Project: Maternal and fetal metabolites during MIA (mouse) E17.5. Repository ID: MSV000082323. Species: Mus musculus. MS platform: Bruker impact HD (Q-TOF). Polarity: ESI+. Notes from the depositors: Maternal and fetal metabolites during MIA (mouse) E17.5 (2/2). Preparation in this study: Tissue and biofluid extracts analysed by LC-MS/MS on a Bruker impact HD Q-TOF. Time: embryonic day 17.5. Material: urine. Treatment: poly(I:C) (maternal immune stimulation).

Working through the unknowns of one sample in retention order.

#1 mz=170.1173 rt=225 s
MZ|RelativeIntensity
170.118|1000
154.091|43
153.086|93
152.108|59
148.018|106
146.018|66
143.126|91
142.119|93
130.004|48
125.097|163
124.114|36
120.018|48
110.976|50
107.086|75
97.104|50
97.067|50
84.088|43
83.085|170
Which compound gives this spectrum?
C9H16NO2+; most likely C9H15NO2 as [M+H]+. No structure assigned.

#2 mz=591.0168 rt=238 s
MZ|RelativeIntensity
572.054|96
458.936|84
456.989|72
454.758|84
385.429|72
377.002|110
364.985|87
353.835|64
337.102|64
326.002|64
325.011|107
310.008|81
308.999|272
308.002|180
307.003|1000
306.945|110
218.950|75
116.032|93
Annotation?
[2M+Na]+ of C10H9ClN4O2S, probably Sulfachloropyridazine, Nc1ccc(S(=O)(=O)Nc2ccc(Cl)nn2)cc1. Likely class: Benzene and substituted derivatives. This ion alone may not settle the call.
Peak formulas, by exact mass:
- 116.032 C2H7NNaO3+

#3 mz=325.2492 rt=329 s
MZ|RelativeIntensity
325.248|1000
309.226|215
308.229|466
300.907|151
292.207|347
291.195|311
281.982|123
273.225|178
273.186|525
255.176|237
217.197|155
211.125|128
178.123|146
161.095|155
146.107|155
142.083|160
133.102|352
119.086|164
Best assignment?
No confident match or formula.

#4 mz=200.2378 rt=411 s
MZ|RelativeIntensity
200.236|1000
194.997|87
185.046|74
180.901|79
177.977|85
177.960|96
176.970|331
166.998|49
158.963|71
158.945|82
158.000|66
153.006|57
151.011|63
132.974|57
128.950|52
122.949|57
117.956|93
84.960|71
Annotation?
Tentative composition C13H30N+.

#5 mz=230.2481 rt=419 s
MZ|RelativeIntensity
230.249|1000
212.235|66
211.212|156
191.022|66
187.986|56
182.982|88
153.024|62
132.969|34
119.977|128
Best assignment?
Tentative composition C14H32NO+.

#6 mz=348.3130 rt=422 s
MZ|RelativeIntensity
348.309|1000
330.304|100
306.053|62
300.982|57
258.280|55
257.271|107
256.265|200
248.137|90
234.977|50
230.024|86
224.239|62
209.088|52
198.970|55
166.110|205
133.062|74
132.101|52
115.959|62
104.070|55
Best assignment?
Mass differences fit H2O to 330.304.

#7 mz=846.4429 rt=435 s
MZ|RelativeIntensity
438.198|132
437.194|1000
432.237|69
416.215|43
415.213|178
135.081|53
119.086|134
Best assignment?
Tentative composition C48H64NO12+. This ion alone may not settle the call.
Peak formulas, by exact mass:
- 119.086 C9H11+
- 135.081 C9H11O+
- 415.213 C24H31O6+
- 432.237 C24H34NO6+
- 437.194 C26H29O6+

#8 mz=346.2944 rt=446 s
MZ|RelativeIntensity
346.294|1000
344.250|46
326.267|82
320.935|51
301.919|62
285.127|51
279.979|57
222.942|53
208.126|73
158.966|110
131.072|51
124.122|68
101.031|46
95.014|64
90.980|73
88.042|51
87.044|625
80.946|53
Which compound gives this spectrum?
Tentative composition C19H40NO4+. A better scan would help confirm this.
Peak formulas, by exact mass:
- 87.044 C4H7O2+
- 95.014 C5H3O2+
- 346.294 C19H40NO4+ (precursor)

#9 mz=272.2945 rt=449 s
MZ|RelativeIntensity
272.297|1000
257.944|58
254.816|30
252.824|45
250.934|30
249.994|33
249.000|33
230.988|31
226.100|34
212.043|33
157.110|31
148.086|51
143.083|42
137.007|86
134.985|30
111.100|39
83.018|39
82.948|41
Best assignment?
Tentative composition C17H38NO+. A better scan would help confirm this.

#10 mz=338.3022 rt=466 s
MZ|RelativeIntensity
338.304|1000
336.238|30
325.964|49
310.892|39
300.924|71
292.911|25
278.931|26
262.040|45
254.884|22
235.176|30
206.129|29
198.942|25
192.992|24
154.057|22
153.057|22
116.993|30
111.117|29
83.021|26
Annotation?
Tentative composition C19H41NNaO2+. This ion alone may not settle the call.

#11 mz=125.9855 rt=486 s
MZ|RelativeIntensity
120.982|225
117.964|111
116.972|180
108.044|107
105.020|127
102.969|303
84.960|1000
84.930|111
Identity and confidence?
Likely calcium adduct ion: CaC3H4NO2+.

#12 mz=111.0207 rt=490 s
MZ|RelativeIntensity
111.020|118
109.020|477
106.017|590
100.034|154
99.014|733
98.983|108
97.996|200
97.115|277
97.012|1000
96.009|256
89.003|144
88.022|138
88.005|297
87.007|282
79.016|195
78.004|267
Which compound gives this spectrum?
Unknown.

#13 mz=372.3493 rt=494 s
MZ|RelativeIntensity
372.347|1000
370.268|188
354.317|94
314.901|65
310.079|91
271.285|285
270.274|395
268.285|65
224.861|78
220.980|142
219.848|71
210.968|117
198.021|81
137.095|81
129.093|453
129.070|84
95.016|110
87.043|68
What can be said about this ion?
Not annotated.

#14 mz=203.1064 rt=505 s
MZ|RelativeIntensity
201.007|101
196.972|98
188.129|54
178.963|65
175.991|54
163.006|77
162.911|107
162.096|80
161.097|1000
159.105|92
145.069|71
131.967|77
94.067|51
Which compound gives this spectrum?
C13H15O2+; most likely C13H14O2 as [M+H]+. No structure assigned.
Peak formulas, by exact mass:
- 161.097 C11H13O+ (C2H2O lost)
Ranked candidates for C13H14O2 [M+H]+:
- octadecanoyl-[ACP], C=C(C)C1Cc2cc(C(C)=O)ccc2O1, p=0.23
- CC(=O)c1ccc2c(c1)C=CC(C)(C)O2, p=0.06
- 1-(7-ethyl-3-methyl-1-benzofuran-2-yl)ethanone, CCc1cccc2c(C)c(C(C)=O)oc12, p=0.04
- none of these, p=0.67

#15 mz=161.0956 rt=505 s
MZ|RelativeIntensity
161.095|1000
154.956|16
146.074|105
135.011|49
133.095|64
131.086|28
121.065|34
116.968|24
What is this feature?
Tentative composition C11H13O+.
Peak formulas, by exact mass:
- 121.065 C8H9O+ (C3H4 lost)
- 131.086 C10H11+ (CH2O lost)
- 161.095 C11H13O+ (precursor)
Ranked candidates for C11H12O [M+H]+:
- 4-methyl-7,8-dihydronaphthalen-2-ol, Cc1cc(O)cc2c1C=CCC2, p=0.16
- 7-methyl-3-methylidene-4H-chromene, C=C1COc2cc(C)ccc2C1, p=0.09
- 7-methoxy-1,2-dihydronaphthalene, COc1ccc2c(c1)CCC=C2, p=0.06
- 6-Methoxy-1,2-dihydronaphthalene, COc1ccc2c(c1)C=CCC2, p=0.05
- none of these, p=0.64

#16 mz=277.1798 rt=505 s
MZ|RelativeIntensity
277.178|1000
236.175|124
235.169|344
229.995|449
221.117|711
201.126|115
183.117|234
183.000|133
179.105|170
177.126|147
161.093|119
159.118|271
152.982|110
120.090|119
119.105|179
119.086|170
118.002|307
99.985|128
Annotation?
Tentative composition C17H25O3+.

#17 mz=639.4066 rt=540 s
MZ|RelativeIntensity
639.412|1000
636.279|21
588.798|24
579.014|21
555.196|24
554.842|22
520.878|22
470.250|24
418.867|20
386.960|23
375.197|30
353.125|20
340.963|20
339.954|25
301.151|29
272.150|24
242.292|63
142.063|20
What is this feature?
Tentative composition C33H60NaO10+. This ion alone may not settle the call.

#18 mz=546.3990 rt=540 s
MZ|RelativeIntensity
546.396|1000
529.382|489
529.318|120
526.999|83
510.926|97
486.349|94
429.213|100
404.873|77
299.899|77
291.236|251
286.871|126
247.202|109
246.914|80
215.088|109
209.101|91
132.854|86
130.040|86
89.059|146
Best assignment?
Tentative composition C29H56NO8+. A better scan would help confirm this. Some main peaks are unassigned, so the spectrum may be mixed.

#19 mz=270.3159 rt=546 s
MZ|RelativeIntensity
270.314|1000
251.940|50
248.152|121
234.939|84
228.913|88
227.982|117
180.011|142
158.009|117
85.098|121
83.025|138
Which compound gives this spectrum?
Tentative composition C18H40N+.

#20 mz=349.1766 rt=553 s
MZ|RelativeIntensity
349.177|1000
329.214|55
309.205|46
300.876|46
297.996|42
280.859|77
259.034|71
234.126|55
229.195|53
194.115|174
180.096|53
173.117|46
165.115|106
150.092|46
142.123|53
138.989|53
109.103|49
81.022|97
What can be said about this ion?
No annotation.

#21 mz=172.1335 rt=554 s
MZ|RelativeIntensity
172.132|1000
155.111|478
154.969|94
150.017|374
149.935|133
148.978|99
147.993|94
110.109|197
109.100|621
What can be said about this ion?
The ion is C9H18NO2+.

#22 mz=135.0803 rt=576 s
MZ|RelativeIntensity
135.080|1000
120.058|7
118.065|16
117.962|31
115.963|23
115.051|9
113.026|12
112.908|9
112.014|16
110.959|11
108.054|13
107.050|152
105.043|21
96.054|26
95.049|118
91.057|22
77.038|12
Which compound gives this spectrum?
C9H11O+; most likely C9H10O as [M+H]+. No structure assigned.
Peak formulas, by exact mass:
- 77.038 C6H5+ (C3H6O lost)
- 95.049 C6H7O+ (C3H4 lost)
- 107.050 C7H7O+ (C2H4 lost)
- 135.080 C9H11O+ (precursor)
Ranked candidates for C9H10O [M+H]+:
- 5-methyl-5,6-dihydro-1-benzofuran, CC1C=c2ccoc2=CC1, p=0.11
- 6-methyl-5,6-dihydro-1-benzofuran, CC1C=c2occc2=CC1, p=0.08
- Chavicol, C=CCc1ccc(O)cc1, p=0.08
- anol, CC=Cc1ccc(O)cc1, p=0.07
- none of these, p=0.66

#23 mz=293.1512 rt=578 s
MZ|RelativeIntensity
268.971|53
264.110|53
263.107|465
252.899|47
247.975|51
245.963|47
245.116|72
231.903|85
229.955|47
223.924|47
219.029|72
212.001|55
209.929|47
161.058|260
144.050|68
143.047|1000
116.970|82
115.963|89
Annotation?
C18H22NaO2+; most likely C18H22O2 as [M+Na]+. No structure assigned. Likely class: Benzene and substituted derivatives. This ion alone may not settle the call.
Peak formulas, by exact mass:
- 143.047 C8H8NaO+
- 161.058 C8H10NaO2+

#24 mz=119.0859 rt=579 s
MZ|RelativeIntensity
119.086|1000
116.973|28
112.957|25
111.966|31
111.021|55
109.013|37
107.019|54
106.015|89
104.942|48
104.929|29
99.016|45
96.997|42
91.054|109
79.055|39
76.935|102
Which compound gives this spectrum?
Tentative composition C9H11+.

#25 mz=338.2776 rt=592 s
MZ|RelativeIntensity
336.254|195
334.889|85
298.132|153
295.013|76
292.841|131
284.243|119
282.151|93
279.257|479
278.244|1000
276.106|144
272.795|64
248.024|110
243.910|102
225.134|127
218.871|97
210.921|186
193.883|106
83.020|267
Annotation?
Tentative composition C21H37O3+. The selected precursor is its M+1 isotope peak.
